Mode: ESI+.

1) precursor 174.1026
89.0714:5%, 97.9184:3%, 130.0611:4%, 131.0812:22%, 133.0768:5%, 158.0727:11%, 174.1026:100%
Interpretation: Ion formula probably C10H12N3+. RT = 447 s

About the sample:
Instrument: Q Exactive
Preparation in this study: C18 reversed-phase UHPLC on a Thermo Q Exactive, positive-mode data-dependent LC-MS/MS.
This injection: run type: standard; material: standard mix; method: C18 reversed-phase UHPLC, Q Exactive, positive mode
Project: EMP 500 Metabolomics
